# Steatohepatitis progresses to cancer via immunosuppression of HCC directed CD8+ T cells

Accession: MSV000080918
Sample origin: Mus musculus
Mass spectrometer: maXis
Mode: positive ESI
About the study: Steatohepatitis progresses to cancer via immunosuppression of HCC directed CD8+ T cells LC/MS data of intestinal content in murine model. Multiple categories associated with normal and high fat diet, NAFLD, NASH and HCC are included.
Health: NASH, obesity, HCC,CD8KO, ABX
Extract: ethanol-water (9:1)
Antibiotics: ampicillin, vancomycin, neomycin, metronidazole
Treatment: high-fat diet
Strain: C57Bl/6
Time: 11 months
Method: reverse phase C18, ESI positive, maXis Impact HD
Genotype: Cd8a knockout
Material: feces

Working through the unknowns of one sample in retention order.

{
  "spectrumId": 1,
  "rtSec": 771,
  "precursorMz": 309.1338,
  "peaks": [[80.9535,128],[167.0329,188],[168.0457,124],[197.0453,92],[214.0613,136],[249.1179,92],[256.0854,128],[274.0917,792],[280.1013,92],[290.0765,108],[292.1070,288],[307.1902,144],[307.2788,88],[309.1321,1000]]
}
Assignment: Mass differences fit NH3 to 292.1070.

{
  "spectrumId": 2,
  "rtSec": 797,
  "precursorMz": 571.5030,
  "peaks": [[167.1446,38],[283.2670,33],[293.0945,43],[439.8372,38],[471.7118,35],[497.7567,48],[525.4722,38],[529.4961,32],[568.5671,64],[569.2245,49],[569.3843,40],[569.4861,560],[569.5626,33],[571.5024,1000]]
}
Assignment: Low-mass fragments fit 167.1446 C11H19O+. Ranked ion formulas (unconfirmed): C33H67N2O5+, score 0.09.

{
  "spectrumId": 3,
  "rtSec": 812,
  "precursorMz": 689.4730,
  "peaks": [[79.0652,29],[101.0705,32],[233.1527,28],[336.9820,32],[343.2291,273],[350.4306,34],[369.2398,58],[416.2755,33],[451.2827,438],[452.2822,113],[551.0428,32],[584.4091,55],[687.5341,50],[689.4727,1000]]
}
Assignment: Low-mass fragments fit 101.0705 C4H9N2O+.

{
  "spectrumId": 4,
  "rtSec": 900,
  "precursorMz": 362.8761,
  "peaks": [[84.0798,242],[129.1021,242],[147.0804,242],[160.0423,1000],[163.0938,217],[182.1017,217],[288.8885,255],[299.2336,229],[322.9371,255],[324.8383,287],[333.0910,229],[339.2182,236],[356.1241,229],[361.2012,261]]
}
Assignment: Low-mass fragments fit 84.0798 C5H10N+. Commonly read as 84.0798 (lysine or pipecolate immonium), though other structures fit.

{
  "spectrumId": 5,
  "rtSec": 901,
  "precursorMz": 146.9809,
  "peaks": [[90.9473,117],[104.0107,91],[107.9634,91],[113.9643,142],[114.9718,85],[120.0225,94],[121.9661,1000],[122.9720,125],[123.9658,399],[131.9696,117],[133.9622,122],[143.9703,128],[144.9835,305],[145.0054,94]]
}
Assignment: Likely inorganic or metal-containing ion. This scan alone may not settle the call. Estimated probability 0.71.
